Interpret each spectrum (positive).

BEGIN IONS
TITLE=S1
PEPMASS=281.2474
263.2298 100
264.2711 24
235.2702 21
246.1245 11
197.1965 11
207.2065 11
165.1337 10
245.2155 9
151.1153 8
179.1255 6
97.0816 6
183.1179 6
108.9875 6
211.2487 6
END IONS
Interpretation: Best ion formula, uncertain: C18H33O2+. Some main peaks are unassigned, so the spectrum may be mixed. Retention 1315 s.

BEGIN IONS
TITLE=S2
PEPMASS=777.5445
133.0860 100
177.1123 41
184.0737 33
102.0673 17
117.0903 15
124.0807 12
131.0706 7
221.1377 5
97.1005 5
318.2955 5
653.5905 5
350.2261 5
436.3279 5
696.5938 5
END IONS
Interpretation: Low-mass fragments fit 133.0860 C6H13O3+, 131.0706 C6H11O3+, 97.1005 C7H13+. Often a marker: 133.0860 (polyethylene glycol unit); isomers are possible. Retention 1318 s.

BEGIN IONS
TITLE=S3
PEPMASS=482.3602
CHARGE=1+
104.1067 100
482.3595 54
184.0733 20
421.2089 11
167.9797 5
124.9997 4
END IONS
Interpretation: Likely the lipid LPC O-16:0 (C24H52NO6P, [M+H]+). Retention 1320 s.
Peaks: 104.1067 C5H14NO+; 184.0733 C5H15NO4P+; 482.3595 precursor

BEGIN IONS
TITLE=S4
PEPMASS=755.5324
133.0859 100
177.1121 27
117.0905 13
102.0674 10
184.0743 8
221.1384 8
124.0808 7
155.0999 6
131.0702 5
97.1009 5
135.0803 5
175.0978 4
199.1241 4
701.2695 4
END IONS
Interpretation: Tentatively the lipid PE 36:5 (C41H72NO8P, [M+NH4]+). This scan alone may not settle the call. Retention 1323 s.
Peaks: 97.1009 C7H13+; 117.0905 C6H13O2+; 131.0702 C6H11O3+; 135.0803 C9H11O+

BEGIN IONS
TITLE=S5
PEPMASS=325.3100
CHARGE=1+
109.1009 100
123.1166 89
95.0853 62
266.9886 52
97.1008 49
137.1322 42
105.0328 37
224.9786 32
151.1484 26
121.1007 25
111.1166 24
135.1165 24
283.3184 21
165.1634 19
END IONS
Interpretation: Ion C21H41O2+, likely [M+H]+ of C21H40O2; structure open. Retention 1325 s.
Peaks: 95.0853 C7H11+; 97.1008 C7H13+; 109.1009 C8H13+; 111.1166 C8H15+; 121.1007 C9H13+; 123.1166 C9H15+; 135.1165 C10H15+; 137.1322 C10H17+; 151.1484 C11H19+; 165.1634 C12H21+

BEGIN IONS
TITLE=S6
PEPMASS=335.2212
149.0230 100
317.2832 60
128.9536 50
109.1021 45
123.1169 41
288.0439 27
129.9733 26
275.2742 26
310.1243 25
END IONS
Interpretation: Best ion formula, uncertain: C20H31O4+. Retention 1327 s.

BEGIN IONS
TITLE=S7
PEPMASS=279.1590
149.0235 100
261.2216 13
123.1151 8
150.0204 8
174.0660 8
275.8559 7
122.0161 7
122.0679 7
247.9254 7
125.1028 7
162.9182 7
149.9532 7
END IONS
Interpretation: Ion C16H23O4+, likely [M+H]+ of C16H22O4; structure open. Likely class: Benzene and substituted derivatives. Retention 1330 s.
Peaks: 149.0235 C8H5O3+
Chance of each structure for C16H22O4 [M+H]+: Dibutyl phthalate, CCCCOC(=O)c1ccccc1C(=O)OCCCC: 0.29; Diisobutyl phthalate, CC(C)COC(=O)c1ccccc1C(=O)OCC(C)C: 0.05; Octyl hydrogen phthalate, CCCCCCCCOC(=O)c1ccccc1C(=O)O: 0.04; something else: 0.62

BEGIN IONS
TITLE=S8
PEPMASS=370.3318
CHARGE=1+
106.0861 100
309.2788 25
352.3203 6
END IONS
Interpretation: Likely the lipid FA 18:1 amide of diethanolamine (C22H43NO3, [M+H]+). Retention 1345 s.
Peaks: 106.0861 C4H12NO2+; 309.2788 C20H37O2+ (loss of C2H7NO); 352.3203 C22H42NO2+ (loss of H2O)

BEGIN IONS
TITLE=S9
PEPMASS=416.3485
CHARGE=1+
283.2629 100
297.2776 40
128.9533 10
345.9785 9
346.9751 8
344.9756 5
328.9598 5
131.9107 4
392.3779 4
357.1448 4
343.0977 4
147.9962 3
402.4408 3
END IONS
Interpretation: Tentative formulas, best first: C22H46N3O4+, score 0.24. Retention 1400 s.

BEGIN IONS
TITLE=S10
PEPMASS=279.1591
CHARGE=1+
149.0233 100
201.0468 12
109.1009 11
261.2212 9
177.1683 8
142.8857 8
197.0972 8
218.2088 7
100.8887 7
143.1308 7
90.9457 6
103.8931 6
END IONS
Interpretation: Ion C16H23O4+, likely [M+H]+ of C16H22O4; structure open. Likely class: Benzene and substituted derivatives. Retention 1402 s.
Peaks: 109.1009 C8H13+; 149.0233 C8H5O3+
Chance of each structure for C16H22O4 [M+H]+: Dibutyl phthalate, CCCCOC(=O)c1ccccc1C(=O)OCCCC: 0.29; Diisobutyl phthalate, CC(C)COC(=O)c1ccccc1C(=O)OCC(C)C: 0.05; Octyl hydrogen phthalate, CCCCCCCCOC(=O)c1ccccc1C(=O)O: 0.04; 2-Methyl butyl propyl phthalate, CCCOC(=O)c1ccccc1C(=O)OCC(C)CC: 0.03; something else: 0.59

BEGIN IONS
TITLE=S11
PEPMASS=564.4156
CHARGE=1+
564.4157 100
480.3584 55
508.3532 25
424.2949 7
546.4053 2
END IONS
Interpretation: Best ion formula, uncertain: C35H54N3O3+. Retention 1411 s.
Peaks: 424.2949 C26H38N3O2+; 480.3584 C30H46N3O2+ (loss of C5H8O); 508.3532 C31H46N3O3+ (loss of C4H8); 564.4157 precursor

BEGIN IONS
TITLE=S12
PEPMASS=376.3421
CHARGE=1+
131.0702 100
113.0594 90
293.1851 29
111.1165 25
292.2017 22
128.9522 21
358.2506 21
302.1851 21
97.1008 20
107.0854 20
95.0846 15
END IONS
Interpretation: Best ion formula, uncertain: C21H46NO4+. Retention 1421 s.
Peaks: 95.0846 C7H11+; 97.1008 C7H13+; 107.0854 C8H11+; 111.1165 C8H15+; 113.0594 C6H9O2+; 131.0702 C6H11O3+
Chance of each structure for C21H42O4 [M+NH4]+: 2-methyl-6-[(2R)-pentadecan-2-yl]oxyoxane-3,5-diol, CCCCCCCCCCCCCC(C)OC1OC(C)C(O)CC1O: 0.49; something else: 0.51

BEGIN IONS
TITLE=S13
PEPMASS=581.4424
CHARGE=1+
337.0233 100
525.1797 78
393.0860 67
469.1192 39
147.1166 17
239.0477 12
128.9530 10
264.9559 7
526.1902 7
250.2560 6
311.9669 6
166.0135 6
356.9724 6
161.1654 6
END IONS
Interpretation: Low-mass fragments fit 161.1654 C8H21N2O+, 147.1166 C11H15+. Retention 1422 s.

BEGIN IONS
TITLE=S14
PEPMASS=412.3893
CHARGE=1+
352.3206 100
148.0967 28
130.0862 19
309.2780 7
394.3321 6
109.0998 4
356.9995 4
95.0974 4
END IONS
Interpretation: Tentative formulas, best first: C24H50N3O2+, score 0.52. If right, neutral C24H49N3O2, [M+H]+. If C24H50N3O2+: main product ions: 352.3206 C22H42NO2+, 309.2780 C20H37O2+, 130.0862 C6H12NO2+. Retention 1427 s.

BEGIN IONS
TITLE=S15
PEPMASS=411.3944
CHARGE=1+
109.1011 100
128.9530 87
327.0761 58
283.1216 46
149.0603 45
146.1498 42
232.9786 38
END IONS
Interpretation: The ion is C25H51N2O2+. Another ion of the same compound would help confirm this. Retention 1429 s.

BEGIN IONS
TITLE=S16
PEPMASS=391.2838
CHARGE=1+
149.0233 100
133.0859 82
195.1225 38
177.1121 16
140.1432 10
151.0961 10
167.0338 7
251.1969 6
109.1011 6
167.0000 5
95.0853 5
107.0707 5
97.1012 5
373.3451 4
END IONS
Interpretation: Best ion formula, uncertain: C24H39O4+. Retention 1457 s.
Peaks: 95.0853 C7H11+; 97.1012 C7H13+; 107.0707 C4H11O3+; 109.1011 C8H13+; 149.0233 C8H5O3+; 151.0961 C6H15O4+; 167.0338 C8H7O4+

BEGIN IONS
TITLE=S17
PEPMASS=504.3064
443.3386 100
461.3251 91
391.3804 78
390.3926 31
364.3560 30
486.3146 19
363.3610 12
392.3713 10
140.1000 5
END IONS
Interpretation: The ion is C23H48NNaO7P+. This scan alone may not settle the call. Some main peaks are unassigned, so the spectrum may be mixed. Retention 1465 s.

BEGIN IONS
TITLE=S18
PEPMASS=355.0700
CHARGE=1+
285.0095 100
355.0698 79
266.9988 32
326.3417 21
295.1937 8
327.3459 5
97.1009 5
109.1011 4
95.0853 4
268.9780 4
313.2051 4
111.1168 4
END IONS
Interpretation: Reads as siloxane background ion. Retention 1465 s.

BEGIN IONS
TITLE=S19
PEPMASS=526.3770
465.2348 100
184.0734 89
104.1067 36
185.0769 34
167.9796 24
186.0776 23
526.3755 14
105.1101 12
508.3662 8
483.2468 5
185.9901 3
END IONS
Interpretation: Best ion formula, uncertain: C26H55NO7P+. What was isolated is the M+2 isotope of that ion. Retention 1467 s.

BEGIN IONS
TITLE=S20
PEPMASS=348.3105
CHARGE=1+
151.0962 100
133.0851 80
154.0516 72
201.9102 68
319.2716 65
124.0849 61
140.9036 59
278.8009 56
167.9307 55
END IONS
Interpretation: Best ion formula, uncertain: C19H42NO4+. Retention 1474 s.

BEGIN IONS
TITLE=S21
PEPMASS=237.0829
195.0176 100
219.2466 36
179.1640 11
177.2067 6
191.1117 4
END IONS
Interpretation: Probably not a sample metabolite as such: calcium adduct ion, CaC8H21O3S+. This scan alone may not settle the call. Retention 1484 s.

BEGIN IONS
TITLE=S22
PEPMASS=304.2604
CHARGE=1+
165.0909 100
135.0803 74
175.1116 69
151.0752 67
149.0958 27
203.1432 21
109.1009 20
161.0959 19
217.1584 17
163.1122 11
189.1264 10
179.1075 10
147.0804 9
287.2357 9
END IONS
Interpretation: Best ion formula, uncertain: C18H35NNaO+. Another ion of the same compound would help confirm this. Some main peaks are unassigned, so the spectrum may be mixed. Retention 1501 s.

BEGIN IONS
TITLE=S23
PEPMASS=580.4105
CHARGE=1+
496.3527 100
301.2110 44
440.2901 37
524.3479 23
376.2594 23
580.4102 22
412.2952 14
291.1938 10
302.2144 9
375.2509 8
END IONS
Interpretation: Best ion formula, uncertain: C35H54N3O4+. Retention 1509 s.
Peaks: 301.2110 C15H29N2O4+; 376.2594 C21H34N3O3+; 412.2952 C25H38N3O2+; 440.2901 C26H38N3O3+; 496.3527 C30H46N3O3+ (loss of C5H8O); 524.3479 C31H46N3O4+ (loss of C4H8); 580.4102 precursor

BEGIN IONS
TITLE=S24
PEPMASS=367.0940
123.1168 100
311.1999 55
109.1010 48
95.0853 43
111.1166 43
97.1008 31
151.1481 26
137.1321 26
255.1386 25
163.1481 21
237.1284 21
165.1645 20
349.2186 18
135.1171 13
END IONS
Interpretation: Low-mass fragments fit 163.1481 C12H19+, 151.1481 C11H19+, 137.1321 C10H17+, 135.1171 C10H15+, 123.1168 C9H15+, 111.1166 C8H15+, 109.1010 C8H13+, 97.1008 C7H13+, 95.0853 C7H11+. Retention 1531 s.

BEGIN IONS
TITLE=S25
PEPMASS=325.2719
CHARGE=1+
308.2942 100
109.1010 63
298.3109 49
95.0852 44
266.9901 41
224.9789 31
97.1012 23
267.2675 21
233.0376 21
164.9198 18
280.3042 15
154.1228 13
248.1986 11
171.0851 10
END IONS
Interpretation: Low-mass fragments fit 109.1010 C8H13+, 97.1012 C7H13+, 95.0852 C7H11+. Retention 1538 s.

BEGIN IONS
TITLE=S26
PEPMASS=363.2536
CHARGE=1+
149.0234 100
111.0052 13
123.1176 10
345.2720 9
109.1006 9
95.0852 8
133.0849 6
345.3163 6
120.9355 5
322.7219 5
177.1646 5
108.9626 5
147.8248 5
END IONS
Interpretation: Ion C22H35O4+, likely [M+H]+ of C22H34O4; structure open. This scan alone may not settle the call. Retention 1551 s.
Peaks: 95.0852 C7H11+; 109.1006 C8H13+; 123.1176 C9H15+; 149.0234 C8H5O3+; 177.1646 C13H21+

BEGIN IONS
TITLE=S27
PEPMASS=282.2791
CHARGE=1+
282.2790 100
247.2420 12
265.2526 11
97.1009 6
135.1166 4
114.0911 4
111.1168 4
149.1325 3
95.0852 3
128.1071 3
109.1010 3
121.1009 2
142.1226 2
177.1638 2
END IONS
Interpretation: Tentatively the lipid FA 18:1 amide (C18H35NO, [M+H]+). Retention 1552 s.
Peaks: 95.0852 C7H11+; 97.1009 C7H13+; 109.1010 C8H13+; 111.1168 C8H15+; 114.0911 C6H12NO+; 121.1009 C9H13+; 128.1071 C7H14NO+; 135.1166 C10H15+; 142.1226 C8H16NO+; 149.1325 C11H17+; 247.2420 C18H31+ (loss of H2O + NH3); 265.2526 C18H33O+ (loss of NH3); 282.2790 precursor

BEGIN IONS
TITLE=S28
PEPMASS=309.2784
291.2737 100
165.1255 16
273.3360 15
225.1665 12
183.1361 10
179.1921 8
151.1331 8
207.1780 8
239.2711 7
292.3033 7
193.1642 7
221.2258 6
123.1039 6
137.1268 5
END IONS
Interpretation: Best ion formula, uncertain: C20H37O2+. Some main peaks are unassigned, so the spectrum may be mixed. Retention 1556 s.

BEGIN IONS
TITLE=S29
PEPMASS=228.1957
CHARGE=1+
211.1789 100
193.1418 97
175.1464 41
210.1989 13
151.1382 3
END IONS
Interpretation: The ion is C13H26NO2+. This scan alone may not settle the call. Some main peaks are unassigned, so the spectrum may be mixed. Retention 1562 s.

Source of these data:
Sample origin: Homo sapiens
MS platform: LTQ Orbitrap Velos
Preparation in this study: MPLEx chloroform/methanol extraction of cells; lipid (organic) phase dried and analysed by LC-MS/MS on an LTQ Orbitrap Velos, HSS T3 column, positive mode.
Sample metadata: method: lipidomics LC-MS/MS, positive mode, HSS T3, LTQ Orbitrap Velos; treatment: icMERS-CoV infection; material: primary lung fibroblasts; time: 24 h
Study: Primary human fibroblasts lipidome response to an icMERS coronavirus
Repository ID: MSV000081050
